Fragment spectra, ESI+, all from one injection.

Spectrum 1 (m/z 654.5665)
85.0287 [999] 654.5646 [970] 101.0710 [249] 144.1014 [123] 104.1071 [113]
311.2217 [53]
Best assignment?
Low-mass fragments fit 104.1071 C5H14NO+, 101.0710 C4H9N2O+, 85.0287 C4H5O2+. It comes off at 1325 s.

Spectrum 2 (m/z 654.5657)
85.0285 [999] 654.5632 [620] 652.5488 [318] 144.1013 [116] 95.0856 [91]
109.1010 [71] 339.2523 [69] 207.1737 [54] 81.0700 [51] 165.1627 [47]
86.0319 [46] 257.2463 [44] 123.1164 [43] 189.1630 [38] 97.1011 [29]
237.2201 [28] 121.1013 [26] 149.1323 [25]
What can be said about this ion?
Formula candidates: C39H76NO6+ 0.83. Under C39H76NO6+: peaks explained: 339.2523 C20H35O4+, 257.2463 C16H33O2+, 207.1737 C14H23O+, 165.1627 C12H21+, 123.1164 C9H15+, 109.1010 C8H13+, 95.0856 C7H11+, 85.0285 C4H5O2+, 81.0700 C6H9+. It comes off at 1297 s.

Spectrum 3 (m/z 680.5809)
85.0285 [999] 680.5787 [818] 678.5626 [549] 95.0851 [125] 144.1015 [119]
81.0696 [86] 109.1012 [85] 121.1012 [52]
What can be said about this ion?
Formula candidates: C41H78NO6+ 0.82. Under C41H78NO6+: fragments: 121.1012 C9H13+, 109.1012 C8H13+, 95.0851 C7H11+, 85.0285 C4H5O2+, 81.0696 C6H9+. It comes off at 1298 s.

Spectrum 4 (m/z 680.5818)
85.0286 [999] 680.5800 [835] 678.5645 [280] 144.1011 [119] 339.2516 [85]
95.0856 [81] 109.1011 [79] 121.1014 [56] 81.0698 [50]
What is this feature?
Formula candidates: C41H78NO6+ 0.81. Under C41H78NO6+: fragment formulas: 339.2516 C20H35O4+, 121.1014 C9H13+, 109.1011 C8H13+, 95.0856 C7H11+, 85.0286 C4H5O2+, 81.0698 C6H9+. It comes off at 1310 s.

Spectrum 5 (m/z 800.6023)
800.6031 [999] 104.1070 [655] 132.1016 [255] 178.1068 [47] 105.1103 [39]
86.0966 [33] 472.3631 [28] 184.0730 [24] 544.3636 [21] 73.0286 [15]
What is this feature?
Ion formula probably C48H82NO8+. It comes off at 1323 s.
Peak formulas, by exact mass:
800.6031 C48H82NO8+ (precursor)
472.3631 C26H50NO6+
178.1068 C7H16NO4+
132.1016 C6H14NO2+
104.1070 C5H14NO+
86.0966 C5H12N+

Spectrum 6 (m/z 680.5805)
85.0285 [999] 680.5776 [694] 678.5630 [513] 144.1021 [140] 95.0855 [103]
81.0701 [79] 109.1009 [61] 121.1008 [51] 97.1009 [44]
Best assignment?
Formula candidates: C41H78NO6+ 0.78. Under C41H78NO6+: fragment formulas: 121.1008 C9H13+, 109.1009 C8H13+, 97.1009 C7H13+, 95.0855 C7H11+, 85.0285 C4H5O2+, 81.0701 C6H9+. It comes off at 1299 s.

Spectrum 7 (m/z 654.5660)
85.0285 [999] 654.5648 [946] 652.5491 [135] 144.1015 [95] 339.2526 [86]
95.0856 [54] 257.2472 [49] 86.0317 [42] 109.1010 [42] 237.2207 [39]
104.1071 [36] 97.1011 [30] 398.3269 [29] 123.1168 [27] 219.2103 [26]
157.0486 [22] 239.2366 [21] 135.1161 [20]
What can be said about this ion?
Formula candidates: C39H76NO6+ 0.80. Under C39H76NO6+: peaks explained: 339.2526 C20H35O4+, 257.2472 C16H33O2+, 109.1010 C8H13+, 95.0856 C7H11+, 85.0285 C4H5O2+. It comes off at 1310 s.

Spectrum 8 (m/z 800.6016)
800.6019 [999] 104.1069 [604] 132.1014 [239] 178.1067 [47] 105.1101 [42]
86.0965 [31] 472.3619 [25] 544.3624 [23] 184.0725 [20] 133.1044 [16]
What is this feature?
Ion formula probably C48H82NO8+. It comes off at 1322 s.
Peak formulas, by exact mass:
800.6019 C48H82NO8+ (precursor)
472.3619 C26H50NO6+
178.1067 C7H16NO4+
132.1014 C6H14NO2+
104.1069 C5H14NO+
86.0965 C5H12N+

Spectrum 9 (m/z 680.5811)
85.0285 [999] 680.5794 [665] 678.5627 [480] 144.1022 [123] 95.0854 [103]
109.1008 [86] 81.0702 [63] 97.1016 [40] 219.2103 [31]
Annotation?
Formula candidates: C41H78NO6+ 0.83. Under C41H78NO6+: assigned ions: 109.1008 C8H13+, 97.1016 C7H13+, 95.0854 C7H11+, 85.0285 C4H5O2+, 81.0702 C6H9+. It comes off at 1297 s.

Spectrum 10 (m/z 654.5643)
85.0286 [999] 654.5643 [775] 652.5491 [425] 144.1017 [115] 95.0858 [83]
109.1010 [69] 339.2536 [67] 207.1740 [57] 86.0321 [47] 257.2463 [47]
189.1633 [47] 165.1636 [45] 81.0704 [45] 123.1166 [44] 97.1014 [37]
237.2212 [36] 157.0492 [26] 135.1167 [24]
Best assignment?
Formula candidates: C39H76NO6+ 0.70. Under C39H76NO6+: fragments: 339.2536 C20H35O4+, 257.2463 C16H33O2+, 207.1740 C14H23O+, 189.1633 C14H21+, 165.1636 C12H21+, 123.1166 C9H15+, 109.1010 C8H13+, 95.0858 C7H11+, 85.0286 C4H5O2+, 81.0704 C6H9+. It comes off at 1295 s.

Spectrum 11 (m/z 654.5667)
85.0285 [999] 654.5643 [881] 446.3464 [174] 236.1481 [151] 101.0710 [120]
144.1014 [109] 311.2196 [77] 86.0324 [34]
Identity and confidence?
Ion formula probably C39H76NO6+. (p = 0.62). It comes off at 1336 s.
Peak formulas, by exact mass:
654.5643 C39H76NO6+ (precursor)
446.3464 C24H48NO6+
236.1481 C10H22NO5+
144.1014 C7H14NO2+
85.0285 C4H5O2+

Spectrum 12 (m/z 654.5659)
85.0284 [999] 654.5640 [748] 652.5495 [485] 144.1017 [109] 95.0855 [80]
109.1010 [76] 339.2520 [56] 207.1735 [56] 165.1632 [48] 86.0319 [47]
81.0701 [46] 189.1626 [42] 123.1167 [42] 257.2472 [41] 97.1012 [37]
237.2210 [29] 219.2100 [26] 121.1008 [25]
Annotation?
Formula candidates: C39H76NO6+ 0.78. Under C39H76NO6+: fragments: 339.2520 C20H35O4+, 257.2472 C16H33O2+, 207.1735 C14H23O+, 189.1626 C14H21+, 165.1632 C12H21+, 123.1167 C9H15+, 109.1010 C8H13+, 95.0855 C7H11+, 85.0284 C4H5O2+, 81.0701 C6H9+. It comes off at 1294 s.

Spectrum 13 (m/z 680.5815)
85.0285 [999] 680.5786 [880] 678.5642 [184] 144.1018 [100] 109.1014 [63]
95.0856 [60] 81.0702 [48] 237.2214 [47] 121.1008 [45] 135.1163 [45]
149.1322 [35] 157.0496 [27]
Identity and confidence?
Formula candidates: C41H78NO6+ 0.81. Under C41H78NO6+: peaks explained: 237.2214 C16H29O+, 135.1163 C10H15+, 121.1008 C9H13+, 109.1014 C8H13+, 95.0856 C7H11+, 85.0285 C4H5O2+, 81.0702 C6H9+. It comes off at 1312 s.

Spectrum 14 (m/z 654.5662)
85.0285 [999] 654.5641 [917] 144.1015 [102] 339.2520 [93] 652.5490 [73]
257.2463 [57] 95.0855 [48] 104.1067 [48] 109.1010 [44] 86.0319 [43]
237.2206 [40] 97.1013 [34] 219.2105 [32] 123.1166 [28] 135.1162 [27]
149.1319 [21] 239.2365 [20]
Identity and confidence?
Formula candidates: C39H76NO6+ 0.81. Under C39H76NO6+: main product ions: 339.2520 C20H35O4+, 257.2463 C16H33O2+, 237.2206 C16H29O+, 109.1010 C8H13+, 95.0855 C7H11+, 85.0285 C4H5O2+. It comes off at 1311 s.

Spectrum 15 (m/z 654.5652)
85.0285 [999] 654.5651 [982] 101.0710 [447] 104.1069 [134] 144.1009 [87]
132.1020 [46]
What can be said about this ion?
Low-mass fragments fit 104.1069 C5H14NO+, 101.0710 C4H9N2O+, 85.0285 C4H5O2+. It comes off at 1328 s.

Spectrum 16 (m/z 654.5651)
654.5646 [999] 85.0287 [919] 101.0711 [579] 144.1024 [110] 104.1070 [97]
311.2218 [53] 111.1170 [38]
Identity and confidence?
Low-mass fragments fit 144.1024 C7H14NO2+, 104.1070 C5H14NO+, 101.0711 C4H9N2O+, 85.0287 C4H5O2+. It comes off at 1329 s.

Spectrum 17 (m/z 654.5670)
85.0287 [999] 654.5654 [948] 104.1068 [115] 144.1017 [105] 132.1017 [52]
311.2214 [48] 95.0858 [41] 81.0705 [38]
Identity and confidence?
Formula candidates: C39H76NO6+ 0.84. Under C39H76NO6+: fragment formulas: 311.2214 C18H31O4+, 95.0858 C7H11+, 85.0287 C4H5O2+. It comes off at 1324 s.

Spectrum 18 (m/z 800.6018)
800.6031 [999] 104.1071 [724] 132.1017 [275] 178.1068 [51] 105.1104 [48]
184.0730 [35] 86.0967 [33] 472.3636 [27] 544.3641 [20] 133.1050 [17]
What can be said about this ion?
Ion formula probably C48H82NO8+. It comes off at 1325 s.
Peak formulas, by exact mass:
800.6031 C48H82NO8+ (precursor)
178.1068 C7H16NO4+
132.1017 C6H14NO2+
104.1071 C5H14NO+
86.0967 C5H12N+

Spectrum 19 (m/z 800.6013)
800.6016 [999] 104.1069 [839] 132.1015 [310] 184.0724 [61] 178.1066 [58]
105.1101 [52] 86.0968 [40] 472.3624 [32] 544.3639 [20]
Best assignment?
Ion formula probably C48H82NO8+. It comes off at 1295 s.
Peak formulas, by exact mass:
800.6016 C48H82NO8+ (precursor)
178.1066 C7H16NO4+
132.1015 C6H14NO2+
104.1069 C5H14NO+
86.0968 C5H12N+

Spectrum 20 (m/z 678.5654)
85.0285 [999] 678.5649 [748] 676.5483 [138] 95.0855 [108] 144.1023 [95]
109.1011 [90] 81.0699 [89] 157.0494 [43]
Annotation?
Formula candidates: C41H76NO6+ 0.81. Under C41H76NO6+: fragments: 157.0494 C7H9O4+, 109.1011 C8H13+, 95.0855 C7H11+, 85.0285 C4H5O2+, 81.0699 C6H9+. It comes off at 1294 s.

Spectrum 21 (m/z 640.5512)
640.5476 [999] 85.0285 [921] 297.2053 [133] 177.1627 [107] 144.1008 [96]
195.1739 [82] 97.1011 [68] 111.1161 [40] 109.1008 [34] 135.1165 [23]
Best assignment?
Formula candidates: C38H74NO6+ 0.88. Under C38H74NO6+: fragment formulas: 297.2053 C17H29O4+, 195.1739 C13H23O+, 177.1627 C13H21+, 111.1161 C8H15+, 97.1011 C7H13+, 85.0285 C4H5O2+. It comes off at 1306 s.

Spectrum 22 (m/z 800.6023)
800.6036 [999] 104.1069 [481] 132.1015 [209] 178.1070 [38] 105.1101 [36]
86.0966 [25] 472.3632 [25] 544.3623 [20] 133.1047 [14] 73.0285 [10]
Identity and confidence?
Ion formula probably C48H82NO8+. It comes off at 1307 s.
Peak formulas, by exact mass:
800.6036 C48H82NO8+ (precursor)
544.3623 C32H50NO6+
472.3632 C26H50NO6+
178.1070 C7H16NO4+
132.1015 C6H14NO2+
104.1069 C5H14NO+
86.0966 C5H12N+

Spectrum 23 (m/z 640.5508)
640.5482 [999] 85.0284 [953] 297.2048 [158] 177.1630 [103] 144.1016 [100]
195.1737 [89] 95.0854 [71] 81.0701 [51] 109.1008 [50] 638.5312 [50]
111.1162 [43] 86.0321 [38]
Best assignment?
Formula candidates: C38H74NO6+ 0.88. Under C38H74NO6+: main product ions: 297.2048 C17H29O4+, 195.1737 C13H23O+, 177.1630 C13H21+, 111.1162 C8H15+, 109.1008 C8H13+, 95.0854 C7H11+, 85.0284 C4H5O2+, 81.0701 C6H9+. It comes off at 1305 s.

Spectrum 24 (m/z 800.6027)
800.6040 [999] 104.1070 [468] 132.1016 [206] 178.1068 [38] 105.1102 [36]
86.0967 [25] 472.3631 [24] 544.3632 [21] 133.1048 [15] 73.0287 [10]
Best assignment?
Ion formula probably C48H82NO8+. It comes off at 1309 s.
Peak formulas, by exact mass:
800.6040 C48H82NO8+ (precursor)
544.3632 C32H50NO6+
472.3631 C26H50NO6+
178.1068 C7H16NO4+
132.1016 C6H14NO2+
104.1070 C5H14NO+
86.0967 C5H12N+

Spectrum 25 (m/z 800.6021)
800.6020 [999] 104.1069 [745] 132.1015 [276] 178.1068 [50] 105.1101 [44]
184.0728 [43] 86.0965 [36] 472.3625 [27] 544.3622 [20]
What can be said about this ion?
Ion formula probably C48H82NO8+. It comes off at 1337 s.
Peak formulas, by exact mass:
800.6020 C48H82NO8+ (precursor)
178.1068 C7H16NO4+
132.1015 C6H14NO2+
104.1069 C5H14NO+
86.0965 C5H12N+

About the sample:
Sample origin: Orbicella faveolata
Mass spectrometer: impact II
Preparation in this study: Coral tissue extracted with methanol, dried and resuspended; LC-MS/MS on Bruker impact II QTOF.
Sample: time: Summer; material: coral tissue extract; setting: Sand; health: healthy (SCTLD absent)
Data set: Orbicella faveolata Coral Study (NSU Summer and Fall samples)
